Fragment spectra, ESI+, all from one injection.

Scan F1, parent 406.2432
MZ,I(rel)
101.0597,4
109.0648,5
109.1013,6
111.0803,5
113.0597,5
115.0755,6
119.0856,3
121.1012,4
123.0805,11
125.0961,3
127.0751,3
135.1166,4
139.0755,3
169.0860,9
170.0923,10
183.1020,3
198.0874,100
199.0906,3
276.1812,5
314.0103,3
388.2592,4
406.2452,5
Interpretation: Fragments with one fitting formula: 170.0923 C7H12N3O2+, 123.0805 C8H11O+, 115.0755 C6H11O2+, 113.0597 C6H9O2+, 111.0803 C7H11O+, 109.1013 C8H13+. No confident formula. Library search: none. RT 6.5 min.

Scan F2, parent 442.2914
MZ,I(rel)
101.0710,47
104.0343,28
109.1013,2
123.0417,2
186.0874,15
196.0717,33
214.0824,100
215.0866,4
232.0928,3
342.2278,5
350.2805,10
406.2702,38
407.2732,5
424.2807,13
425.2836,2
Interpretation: Ion C22H40N3O6+, likely [M+H]+ of C22H39N3O6; structure open. RT 6.7 min.
Possible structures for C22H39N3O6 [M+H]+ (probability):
CCCCCCCCCCCCCC(=O)NC(C(=O)NC1CCNC1=O)C(O)C(=O)O (in silico) (14%)
not listed (86%)
Peak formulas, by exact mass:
424.2807 C22H38N3O5+ (H2O lost)
406.2702 C22H36N3O4+ (2 H2O lost)
350.2805 C20H36N3O2+ (C2H4O4 lost)
342.2278 C18H32NO5+
214.0824 C8H12N3O4+
196.0717 C8H10N3O3+
186.0874 C7H12N3O3+
104.0343 C3H6NO3+
101.0710 C4H9N2O+

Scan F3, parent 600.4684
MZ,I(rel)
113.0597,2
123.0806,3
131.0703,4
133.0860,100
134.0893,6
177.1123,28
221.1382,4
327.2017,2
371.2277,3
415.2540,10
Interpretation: [M+NH4]+ of C30H62O10; probably Polidocanol, CCCCCCCCCCCCOCCOCCOCCOCCOCCOCCOCCOCCOCCO or a near isomer. RT 7.7 min.
Possible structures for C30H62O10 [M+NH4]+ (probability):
Polidocanol, CCCCCCCCCCCCOCCOCCOCCOCCOCCOCCOCCOCCOCCO (76%)
not listed (24%)
Peak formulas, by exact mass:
415.2540 C18H39O10+
221.1382 C10H21O5+
177.1123 C8H17O4+
133.0860 C6H13O3+
131.0703 C6H11O3+

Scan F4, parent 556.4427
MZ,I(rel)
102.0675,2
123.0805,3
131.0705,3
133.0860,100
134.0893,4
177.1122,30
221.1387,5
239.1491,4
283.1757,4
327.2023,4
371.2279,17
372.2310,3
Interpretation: [M+NH4]+ of C28H58O9; a weak lead is Octaethylene glycol monododecyl ether, CCCCCCCCCCCCOCCOCCOCCOCCOCCOCCOCCOCCO or something close to it. RT 7.8 min.
Possible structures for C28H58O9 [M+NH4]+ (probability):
Octaethylene glycol monododecyl ether, CCCCCCCCCCCCOCCOCCOCCOCCOCCOCCOCCOCCO (68%)
not listed (32%)
Peak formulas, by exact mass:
371.2279 C16H35O9+
327.2023 C14H31O8+
283.1757 C12H27O7+
221.1387 C10H21O5+
177.1122 C8H17O4+
133.0860 C6H13O3+

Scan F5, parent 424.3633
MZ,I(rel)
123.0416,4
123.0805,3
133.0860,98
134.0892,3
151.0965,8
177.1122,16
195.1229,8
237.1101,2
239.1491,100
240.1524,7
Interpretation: [M+NH4]+ of C22H46O6; probably Laureth-5, CCCCCCCCCCCCOCCOCCOCCOCCOCCO or a near isomer. Likely class: Organooxygen compounds. RT 7.8 min.
Possible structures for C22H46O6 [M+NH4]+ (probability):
Laureth-5, CCCCCCCCCCCCOCCOCCOCCOCCOCCO (44%)
CCCCCCCCCCC(C)OCCOCCOCCOCCOCCO (17%)
CCCCCCCCCC(CC)OCCOCCOCCOCCOCCO (4%)
CCCCCCCC(CCCC)OCCOCCOCCOCCOCCO (3%)
not listed (32%)
Peak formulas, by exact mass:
239.1491 C10H23O6+
195.1229 C8H19O5+
151.0965 C6H15O4+

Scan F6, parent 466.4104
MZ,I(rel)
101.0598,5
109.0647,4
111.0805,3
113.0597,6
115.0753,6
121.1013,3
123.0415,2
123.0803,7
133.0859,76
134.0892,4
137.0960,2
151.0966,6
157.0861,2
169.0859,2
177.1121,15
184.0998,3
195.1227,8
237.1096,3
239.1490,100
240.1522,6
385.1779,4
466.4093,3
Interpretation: Ion formula probably C25H56NO6+. RT 8.1 min.
Possible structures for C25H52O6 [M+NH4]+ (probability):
CCCCCCCCCCCCCCCOCCOCCOCCOCCOCCO (22%)
CCCCCCCCCCCCCC(C)OCCOCCOCCOCCOCCO (in silico) (3%)
not listed (75%)
Peak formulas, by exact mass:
466.4093 precursor
239.1490 C10H23O6+
195.1227 C8H19O5+
151.0966 C6H15O4+
123.0803 C8H11O+
115.0753 C6H11O2+
113.0597 C6H9O2+
101.0598 C5H9O2+

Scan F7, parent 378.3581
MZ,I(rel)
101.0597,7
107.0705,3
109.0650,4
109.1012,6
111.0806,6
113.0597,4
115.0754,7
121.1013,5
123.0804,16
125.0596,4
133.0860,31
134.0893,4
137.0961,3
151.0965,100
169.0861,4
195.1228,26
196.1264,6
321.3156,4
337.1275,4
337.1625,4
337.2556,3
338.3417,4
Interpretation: [M+NH4]+ of C21H44O4; a weak lead is 2-[2-(2-pentadecoxyethoxy)ethoxy]ethanol, CCCCCCCCCCCCCCCOCCOCCOCCO or something close to it. RT 8.1 min.
Possible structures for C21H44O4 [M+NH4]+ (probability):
2-[2-(2-pentadecoxyethoxy)ethoxy]ethanol, CCCCCCCCCCCCCCCOCCOCCOCCO (53%)
not listed (47%)
Peak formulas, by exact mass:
151.0965 C6H15O4+
123.0804 C8H11O+
121.1013 C9H13+
115.0754 C6H11O2+
113.0597 C6H9O2+
111.0806 C7H11O+
109.1012 C8H13+
109.0650 C7H9O+
101.0597 C5H9O2+

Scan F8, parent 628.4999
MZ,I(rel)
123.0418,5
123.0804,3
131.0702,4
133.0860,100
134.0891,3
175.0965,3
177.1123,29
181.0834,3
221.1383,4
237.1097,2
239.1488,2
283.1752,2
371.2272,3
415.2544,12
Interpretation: [M+NH4]+ of C32H66O10; a weak lead is CCCCCCCCCCCCCCOCCOCCOCCOCCOCCOCCOCCOCCOCCO or something close to it. Likely class: Organooxygen compounds. RT 8.2 min.
Possible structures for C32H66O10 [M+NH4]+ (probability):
CCCCCCCCCCCCCCOCCOCCOCCOCCOCCOCCOCCOCCOCCO (51%)
not listed (49%)
Peak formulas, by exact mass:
415.2544 C18H39O10+
221.1383 C10H21O5+
177.1123 C8H17O4+
133.0860 C6H13O3+
131.0702 C6H11O3+

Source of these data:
Sample origin: Pseudomonas sp. GV021
Instrument: Q Exactive
Method: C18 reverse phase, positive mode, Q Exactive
Medium: R2A
Extract: methanol-water (1:1)
Material: culture supernatant
Strain: Pseudomonas sp. GV021
Project: Populus trees 153 microbial isolates
Tags: Populus tree, Plant-microbiome
